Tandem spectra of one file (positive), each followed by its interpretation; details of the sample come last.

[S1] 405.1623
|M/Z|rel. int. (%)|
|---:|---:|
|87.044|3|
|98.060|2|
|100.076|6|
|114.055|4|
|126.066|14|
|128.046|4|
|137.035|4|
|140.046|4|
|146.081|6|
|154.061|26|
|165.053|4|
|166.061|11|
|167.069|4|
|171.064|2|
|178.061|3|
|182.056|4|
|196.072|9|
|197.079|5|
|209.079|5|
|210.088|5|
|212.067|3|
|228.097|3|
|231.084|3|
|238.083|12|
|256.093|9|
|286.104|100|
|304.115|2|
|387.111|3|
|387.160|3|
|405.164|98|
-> By mass alone: 154.061 C6H8N3O2+, 146.081 C6H12NO3+, 126.066 C5H8N3O+, 100.076 C5H10NO+. Formula candidates: C15H25N4O9+ (97% of fragment height). It comes off at 184 s.

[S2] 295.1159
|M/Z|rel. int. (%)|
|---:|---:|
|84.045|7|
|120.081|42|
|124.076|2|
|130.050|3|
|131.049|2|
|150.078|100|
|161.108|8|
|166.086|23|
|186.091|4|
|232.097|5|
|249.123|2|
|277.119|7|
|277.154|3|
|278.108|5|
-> By mass alone: 161.108 C10H13N2+, 150.078 C6H8N5+, 120.081 C8H10N+, 84.045 C4H6NO+. It comes off at 185 s.

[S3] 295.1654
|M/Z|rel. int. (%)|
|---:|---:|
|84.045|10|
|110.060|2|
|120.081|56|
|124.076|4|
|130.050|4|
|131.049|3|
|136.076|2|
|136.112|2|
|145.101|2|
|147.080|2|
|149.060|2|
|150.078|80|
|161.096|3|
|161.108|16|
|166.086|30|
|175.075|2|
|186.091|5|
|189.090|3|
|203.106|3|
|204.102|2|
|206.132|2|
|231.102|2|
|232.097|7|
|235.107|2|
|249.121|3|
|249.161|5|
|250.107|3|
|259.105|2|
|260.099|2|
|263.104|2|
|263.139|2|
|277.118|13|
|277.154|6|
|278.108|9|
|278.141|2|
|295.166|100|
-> Best ion formula, uncertain: C15H23N2O4+. It comes off at 186 s.
Annotated peaks: 84.045 C4H6NO+ | 120.081 C8H10N+ | 124.076 C7H10NO+ | 130.050 C5H8NO3+ | 161.108 C10H13N2+ | 166.086 C9H12NO2+ | 186.091 C12H12NO+ | 232.097 C13H14NO3+ loss of C2H9NO | 249.161 C14H21N2O2+ loss of CH2O2 | 250.107 C13H16NO4+ loss of C2H7N | 277.154 C15H21N2O3+ loss of H2O | 295.166 precursor

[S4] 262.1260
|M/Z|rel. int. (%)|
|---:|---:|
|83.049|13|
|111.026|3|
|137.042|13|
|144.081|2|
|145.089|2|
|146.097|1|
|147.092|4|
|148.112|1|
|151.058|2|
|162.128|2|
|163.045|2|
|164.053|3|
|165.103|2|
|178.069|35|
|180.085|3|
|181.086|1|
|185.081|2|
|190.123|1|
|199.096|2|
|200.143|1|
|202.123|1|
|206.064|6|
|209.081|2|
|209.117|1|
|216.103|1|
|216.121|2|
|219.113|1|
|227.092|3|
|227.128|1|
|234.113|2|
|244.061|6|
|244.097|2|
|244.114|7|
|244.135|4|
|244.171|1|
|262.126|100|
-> Precursor loses H2O to 244.114, C4H8 to 206.064. Formula candidates: C15H20NOS+ (62% of fragment height). Top candidate: [M+H]+ of C15H19NOS. Assuming C15H20NOS+: main product ions: 206.064 C11H12NOS+, 180.085 C10H14NS+, 178.069 C10H12NS+, 164.053 C9H10NS+, 162.128 C11H16N+, 151.058 C9H11S+, 144.081 C10H10N+, 137.042 C8H9S+, 111.026 C6H7S+, 83.049 C5H7O+. It comes off at 187 s.

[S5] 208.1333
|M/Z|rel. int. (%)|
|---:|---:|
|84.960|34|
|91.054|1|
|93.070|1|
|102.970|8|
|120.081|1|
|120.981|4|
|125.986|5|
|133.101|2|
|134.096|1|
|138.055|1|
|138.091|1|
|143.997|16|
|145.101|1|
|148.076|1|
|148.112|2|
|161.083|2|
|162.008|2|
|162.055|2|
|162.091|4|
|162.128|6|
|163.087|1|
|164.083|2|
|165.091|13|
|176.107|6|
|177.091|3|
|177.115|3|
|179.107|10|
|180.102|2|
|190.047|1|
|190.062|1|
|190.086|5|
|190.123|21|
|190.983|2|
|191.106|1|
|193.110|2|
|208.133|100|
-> The ion is C12H18NO2+. It comes off at 188 s.

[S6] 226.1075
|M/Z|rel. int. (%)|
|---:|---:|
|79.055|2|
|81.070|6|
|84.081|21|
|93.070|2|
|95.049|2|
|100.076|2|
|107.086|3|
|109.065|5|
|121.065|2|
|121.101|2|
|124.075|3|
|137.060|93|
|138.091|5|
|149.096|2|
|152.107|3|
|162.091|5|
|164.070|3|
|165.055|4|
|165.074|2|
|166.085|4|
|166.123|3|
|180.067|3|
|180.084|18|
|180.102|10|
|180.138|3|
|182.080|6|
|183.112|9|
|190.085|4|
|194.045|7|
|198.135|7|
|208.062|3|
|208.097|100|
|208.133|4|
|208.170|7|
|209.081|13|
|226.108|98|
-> Ion C11H16NO4+, likely [M+H]+ of C11H15NO4; structure open. It comes off at 189 s.
Annotated peaks: 81.070 C6H9+ | 84.081 C5H10N+ | 109.065 C7H9O+ | 137.060 C8H9O2+ loss of C3H7NO2 | 138.091 C8H12NO+ loss of C3H4O3 | 162.091 C10H12NO+ loss of CH2O2 + H2O | 165.055 C9H9O3+ loss of C2H7NO | 180.102 C10H14NO2+ loss of CH2O2 | 208.097 C11H14NO3+ loss of H2O | 209.081 C11H13O4+ loss of NH3 | 226.108 precursor

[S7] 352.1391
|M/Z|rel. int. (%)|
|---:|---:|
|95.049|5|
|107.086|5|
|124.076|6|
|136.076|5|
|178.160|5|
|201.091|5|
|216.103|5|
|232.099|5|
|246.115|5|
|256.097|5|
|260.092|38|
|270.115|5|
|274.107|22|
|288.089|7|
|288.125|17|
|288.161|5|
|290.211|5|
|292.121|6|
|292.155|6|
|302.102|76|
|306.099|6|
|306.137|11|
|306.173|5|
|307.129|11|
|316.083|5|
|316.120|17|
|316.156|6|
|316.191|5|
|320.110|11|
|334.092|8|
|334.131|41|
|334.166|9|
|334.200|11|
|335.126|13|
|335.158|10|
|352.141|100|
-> Ion C17H22NO7+, likely [M+H]+ of C17H21NO7; structure open. It comes off at 190 s.

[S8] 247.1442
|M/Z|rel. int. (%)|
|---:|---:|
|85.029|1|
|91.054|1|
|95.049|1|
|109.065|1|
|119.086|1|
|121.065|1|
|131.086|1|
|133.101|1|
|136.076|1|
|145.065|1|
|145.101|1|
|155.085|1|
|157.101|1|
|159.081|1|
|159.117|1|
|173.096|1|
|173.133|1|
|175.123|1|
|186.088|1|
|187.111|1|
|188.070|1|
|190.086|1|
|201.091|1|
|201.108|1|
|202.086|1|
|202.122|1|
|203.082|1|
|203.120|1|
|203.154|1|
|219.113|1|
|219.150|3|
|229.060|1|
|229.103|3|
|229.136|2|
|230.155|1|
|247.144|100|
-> Best ion formula, uncertain: C14H19N2O2+. It comes off at 190 s.
Annotated peaks: 85.029 C4H5O2+ | 91.054 C7H7+ | 95.049 C6H7O+ | 109.065 C7H9O+ | 119.086 C9H11+ | 121.065 C8H9O+ | 131.086 C10H11+ | 133.101 C10H13+ | 136.076 C8H10NO+ | 145.065 C10H9O+ | 155.085 C12H11+ loss of C2H8N2O2 | 157.101 C12H13+ loss of C2H6N2O2 | 159.081 C11H11O+ loss of C3H8N2O | 159.117 C12H15+ loss of C2H4N2O2 | 173.096 C12H13O+ loss of C2H6N2O | 173.133 C13H17+ loss of CH2N2O2 | 175.123 C11H15N2+ loss of C3H4O2 | 187.111 C13H15O+ loss of CH4N2O | 188.070 C11H10NO2+ loss of C3H9N | 190.086 C11H12NO2+ loss of C3H7N | 201.091 C13H13O2+ loss of CH6N2 | 202.086 C12H12NO2+ loss of C2H7N | 202.122 C13H16NO+ loss of CH3NO | 203.082 C11H11N2O2+ loss of C3H8 | 203.154 C13H19N2+ loss of CO2 | 219.113 C12H15N2O2+ loss of C2H4 | 219.150 C13H19N2O+ loss of CO | 247.144 precursor

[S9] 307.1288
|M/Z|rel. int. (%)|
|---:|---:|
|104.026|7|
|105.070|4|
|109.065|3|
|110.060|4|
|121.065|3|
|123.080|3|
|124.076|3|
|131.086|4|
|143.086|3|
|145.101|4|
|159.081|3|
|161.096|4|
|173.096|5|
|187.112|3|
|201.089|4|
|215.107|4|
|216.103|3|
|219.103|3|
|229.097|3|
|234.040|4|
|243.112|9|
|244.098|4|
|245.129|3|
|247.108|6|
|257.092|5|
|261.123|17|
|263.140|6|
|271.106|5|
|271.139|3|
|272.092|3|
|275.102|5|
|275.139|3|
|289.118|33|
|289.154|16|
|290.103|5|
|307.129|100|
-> Best ion formula, uncertain: C15H19N2O5+. It comes off at 190 s.
Annotated peaks: 104.026 C7H4O+• | 105.070 C8H9+ | 109.065 C7H9O+ | 110.060 C6H8NO+ | 121.065 C8H9O+ | 123.080 C8H11O+ | 124.076 C7H10NO+ | 131.086 C10H11+ | 143.086 C11H11+ | 159.081 C11H11O+ | 161.096 C11H13O+ | 173.096 C12H13O+ | 187.112 C13H15O+ | 215.107 C14H15O2+ loss of CH4N2O3 | 216.103 C13H14NO2+ loss of C2H5NO3 | 229.097 C13H13N2O2+ loss of C2H6O3 | 234.040 C11H8NO5+ loss of C4H11N | 244.098 C14H14NO3+ loss of CH5NO2 | 245.129 C14H17N2O2+ loss of CH2O3 | 247.108 C13H15N2O3+ loss of C2H4O2 | 257.092 C14H13N2O3+ loss of CH6O2 | 263.140 C14H19N2O3+ loss of CO2 | 272.092 C15H14NO4+ loss of H2O + NH3 | 275.102 C14H15N2O4+ loss of CH4O | 289.118 C15H17N2O4+ loss of H2O | 290.103 C15H16NO5+ loss of NH3 | 307.129 precursor

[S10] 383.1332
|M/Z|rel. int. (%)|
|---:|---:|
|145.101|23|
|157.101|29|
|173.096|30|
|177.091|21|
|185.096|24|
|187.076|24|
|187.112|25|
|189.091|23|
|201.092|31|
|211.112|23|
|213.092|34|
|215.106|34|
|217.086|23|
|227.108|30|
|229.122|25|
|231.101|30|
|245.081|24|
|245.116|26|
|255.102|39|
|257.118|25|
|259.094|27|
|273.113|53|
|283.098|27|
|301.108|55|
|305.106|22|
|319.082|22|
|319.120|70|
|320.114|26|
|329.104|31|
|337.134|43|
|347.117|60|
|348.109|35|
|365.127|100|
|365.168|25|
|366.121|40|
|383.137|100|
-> By mass alone: 157.101 C12H13+. It comes off at 192 s.

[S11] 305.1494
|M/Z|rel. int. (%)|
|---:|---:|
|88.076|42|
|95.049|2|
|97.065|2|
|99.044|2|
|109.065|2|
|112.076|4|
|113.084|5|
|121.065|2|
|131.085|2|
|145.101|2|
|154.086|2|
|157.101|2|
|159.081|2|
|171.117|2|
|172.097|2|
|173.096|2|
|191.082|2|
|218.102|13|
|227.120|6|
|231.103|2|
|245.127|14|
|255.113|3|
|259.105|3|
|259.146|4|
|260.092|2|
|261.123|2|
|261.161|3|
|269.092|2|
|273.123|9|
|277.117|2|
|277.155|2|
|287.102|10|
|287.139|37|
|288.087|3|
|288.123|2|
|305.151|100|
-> Ion C16H21N2O4+, likely [M+H]+ of C16H20N2O4; structure open. It comes off at 193 s.
Annotated peaks: 88.076 C4H10NO+ | 95.049 C6H7O+ | 97.065 C6H9O+ | 99.044 C5H7O2+ | 109.065 C7H9O+ | 112.076 C6H10NO+ | 121.065 C8H9O+ | 131.085 C10H11+ | 154.086 C8H12NO2+ | 157.101 C12H13+ | 159.081 C11H11O+ | 171.117 C13H15+ | 172.097 C8H14NO3+ | 173.096 C12H13O+ | 191.082 C10H11N2O2+ | 231.103 C14H15O3+ loss of C2H6N2O | 255.113 C15H15N2O2+ loss of CH6O2 | 260.092 C14H14NO4+ loss of C2H7N | 261.123 C14H17N2O3+ loss of C2H4O | 261.161 C15H21N2O2+ loss of CO2 | 273.123 C15H17N2O3+ loss of CH4O | 277.155 C15H21N2O3+ loss of CO | 287.139 C16H19N2O3+ loss of H2O | 288.123 C16H18NO4+ loss of NH3 | 305.151 precursor

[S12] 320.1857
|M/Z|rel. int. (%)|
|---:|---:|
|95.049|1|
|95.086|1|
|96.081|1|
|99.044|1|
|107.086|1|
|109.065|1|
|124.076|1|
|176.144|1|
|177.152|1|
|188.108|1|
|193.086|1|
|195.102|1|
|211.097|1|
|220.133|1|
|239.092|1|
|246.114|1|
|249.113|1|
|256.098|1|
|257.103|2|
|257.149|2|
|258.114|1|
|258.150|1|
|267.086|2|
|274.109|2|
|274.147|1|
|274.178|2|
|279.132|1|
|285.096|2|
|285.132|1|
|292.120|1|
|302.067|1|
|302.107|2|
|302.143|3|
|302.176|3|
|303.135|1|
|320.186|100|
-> Ion C18H26NO4+, likely [M+H]+ of C18H25NO4; structure open. It comes off at 195 s.

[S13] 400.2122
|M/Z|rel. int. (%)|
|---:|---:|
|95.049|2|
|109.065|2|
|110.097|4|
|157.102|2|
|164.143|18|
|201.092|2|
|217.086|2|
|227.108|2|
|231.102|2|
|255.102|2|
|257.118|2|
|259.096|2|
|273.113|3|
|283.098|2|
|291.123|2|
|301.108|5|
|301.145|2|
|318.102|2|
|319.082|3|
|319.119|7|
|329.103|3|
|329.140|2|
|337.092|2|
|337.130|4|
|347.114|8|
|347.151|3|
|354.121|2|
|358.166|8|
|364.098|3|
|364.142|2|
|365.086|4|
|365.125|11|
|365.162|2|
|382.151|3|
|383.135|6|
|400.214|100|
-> Precursor loses C3H6 to 358.166. By mass alone: 164.143 C11H18N+, 157.102 C12H13+, 110.097 C7H12N+, 109.065 C7H9O+, 95.049 C6H7O+. It comes off at 198 s.

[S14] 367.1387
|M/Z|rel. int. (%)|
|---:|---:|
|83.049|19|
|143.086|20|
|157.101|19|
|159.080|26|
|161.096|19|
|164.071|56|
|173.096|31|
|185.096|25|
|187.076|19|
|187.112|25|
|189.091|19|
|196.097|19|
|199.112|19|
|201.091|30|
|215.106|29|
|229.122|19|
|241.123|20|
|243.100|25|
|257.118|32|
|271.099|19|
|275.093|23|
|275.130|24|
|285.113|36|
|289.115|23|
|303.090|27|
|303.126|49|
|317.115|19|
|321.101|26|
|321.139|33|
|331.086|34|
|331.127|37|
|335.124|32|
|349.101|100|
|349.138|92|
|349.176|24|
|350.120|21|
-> Precursor loses C6H12O6 to 187.076. By mass alone: 157.101 C12H13+, 143.086 C11H11+, 83.049 C5H7O+. It comes off at 198 s.

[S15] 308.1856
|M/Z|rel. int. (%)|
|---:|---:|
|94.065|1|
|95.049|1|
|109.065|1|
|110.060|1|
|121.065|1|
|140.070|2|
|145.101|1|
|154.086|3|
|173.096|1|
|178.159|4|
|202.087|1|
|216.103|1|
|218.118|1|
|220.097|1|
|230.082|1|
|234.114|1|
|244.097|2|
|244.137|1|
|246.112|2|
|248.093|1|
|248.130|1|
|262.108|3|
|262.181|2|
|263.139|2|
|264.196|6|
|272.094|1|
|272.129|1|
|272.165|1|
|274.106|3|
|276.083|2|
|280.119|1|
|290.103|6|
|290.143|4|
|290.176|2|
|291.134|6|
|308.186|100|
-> The ion is C17H26NO4+. This scan alone may not settle the call. It comes off at 199 s.

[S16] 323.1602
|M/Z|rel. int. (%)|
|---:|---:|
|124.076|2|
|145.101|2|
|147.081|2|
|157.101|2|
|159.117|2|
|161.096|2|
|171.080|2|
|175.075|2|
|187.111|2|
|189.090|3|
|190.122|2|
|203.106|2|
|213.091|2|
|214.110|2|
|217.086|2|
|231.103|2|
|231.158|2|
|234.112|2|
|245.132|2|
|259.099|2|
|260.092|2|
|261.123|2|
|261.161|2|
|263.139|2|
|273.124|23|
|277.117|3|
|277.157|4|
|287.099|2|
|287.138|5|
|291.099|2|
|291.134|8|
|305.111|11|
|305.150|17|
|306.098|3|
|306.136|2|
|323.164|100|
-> Precursor loses H2O to 305.150, CH4O to 291.134, 2 H2O to 287.138. By mass alone: 159.117 C12H15+, 157.101 C12H13+, 124.076 C7H10NO+. It comes off at 200 s.

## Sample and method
Source given for the study: environmental samples
MS platform: Q Exactive
Study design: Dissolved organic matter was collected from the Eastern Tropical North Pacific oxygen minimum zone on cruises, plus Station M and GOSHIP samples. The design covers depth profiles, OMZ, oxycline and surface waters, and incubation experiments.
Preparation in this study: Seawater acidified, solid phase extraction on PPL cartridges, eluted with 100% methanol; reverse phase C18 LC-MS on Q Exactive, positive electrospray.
Extract: solid phase extraction (PPL), methanol
Method: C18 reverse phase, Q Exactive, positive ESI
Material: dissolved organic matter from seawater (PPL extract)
Data set: Lab ETNP 2017 and 2018
